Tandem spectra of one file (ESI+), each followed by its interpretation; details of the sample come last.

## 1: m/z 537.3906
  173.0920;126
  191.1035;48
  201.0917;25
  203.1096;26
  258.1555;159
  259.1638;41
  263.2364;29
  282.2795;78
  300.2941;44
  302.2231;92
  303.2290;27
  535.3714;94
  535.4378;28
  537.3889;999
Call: Ion formula probably C33H54NaO4+. Another ion of the same compound would help confirm this. Retention time: 11.9 min.

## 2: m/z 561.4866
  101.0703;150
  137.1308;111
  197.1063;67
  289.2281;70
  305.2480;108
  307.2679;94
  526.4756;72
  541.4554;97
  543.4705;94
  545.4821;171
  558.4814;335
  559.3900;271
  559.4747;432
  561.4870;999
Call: Ion formula probably C36H65O4+. Retention time: 11.9 min.

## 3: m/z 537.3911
  173.0956;119 C12H13O+
  191.1107;15
  203.1021;20
  243.1302;17
  258.1565;183
  259.1614;40
  276.1626;16
  282.2740;26
  300.3007;17
  302.2223;46
  303.2291;24
  519.4055;13
  535.3773;66
  537.3921;999 C33H54NaO4+ precursor
Call: Ion formula probably C33H54NaO4+. Another ion of the same compound would help confirm this. Confidence 0.78. Retention time: 11.9 min.

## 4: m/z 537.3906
  173.0935;101 C10H14NaO+
  191.1028;50 C10H16NaO2+
  201.0897;33
  257.1568;17
  258.1578;224
  259.1718;33
  263.2003;18 C17H27O2+
  282.2795;20
  300.2926;24
  302.2214;122
  303.2190;20
  535.3738;57
  535.4186;20
  537.3900;999 C33H54NaO4+ precursor
Call: Ion formula probably C33H54NaO4+. Another ion of the same compound would help confirm this. Confidence 0.88. Retention time: 11.9 min.

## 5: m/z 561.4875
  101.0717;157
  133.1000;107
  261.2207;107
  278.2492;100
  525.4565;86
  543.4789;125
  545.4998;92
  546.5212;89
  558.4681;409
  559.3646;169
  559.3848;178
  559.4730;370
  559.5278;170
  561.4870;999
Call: Ion formula probably C36H65O4+. Retention time: 12.0 min.

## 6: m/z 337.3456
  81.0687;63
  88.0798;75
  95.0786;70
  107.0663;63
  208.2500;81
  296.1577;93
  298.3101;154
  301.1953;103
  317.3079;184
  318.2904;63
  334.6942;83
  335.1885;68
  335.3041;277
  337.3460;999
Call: Ion formula probably C23H45O+. Another ion of the same compound would help confirm this. Retention time: 12.0 min.

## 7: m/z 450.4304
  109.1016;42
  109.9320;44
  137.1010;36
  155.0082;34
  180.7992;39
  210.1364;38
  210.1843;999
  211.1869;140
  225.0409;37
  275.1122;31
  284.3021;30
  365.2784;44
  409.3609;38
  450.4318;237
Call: Tentative formulas, best first: C29H56NO2+ (26% of fragment height). Retention time: 12.0 min.

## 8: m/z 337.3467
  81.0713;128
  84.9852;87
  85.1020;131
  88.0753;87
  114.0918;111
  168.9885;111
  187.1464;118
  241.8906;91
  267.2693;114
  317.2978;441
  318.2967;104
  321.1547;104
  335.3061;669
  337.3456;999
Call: Fragments with one fitting formula: 88.0753 C4H10NO+, 85.1020 C6H13+. Retention time: 12.0 min.

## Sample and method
Source: Mus musculus
MS platform: maXis
Preparation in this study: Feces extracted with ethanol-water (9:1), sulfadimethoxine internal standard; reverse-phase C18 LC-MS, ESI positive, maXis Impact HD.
This injection: antibiotics: none; health: NASH driven HCC, TGFbrko; treatment: high-fat diet; time: 5 months; material: feces; method: reverse phase C18, ESI positive, maXis Impact HD; extract: ethanol-water (9:1); strain: FVB
Project: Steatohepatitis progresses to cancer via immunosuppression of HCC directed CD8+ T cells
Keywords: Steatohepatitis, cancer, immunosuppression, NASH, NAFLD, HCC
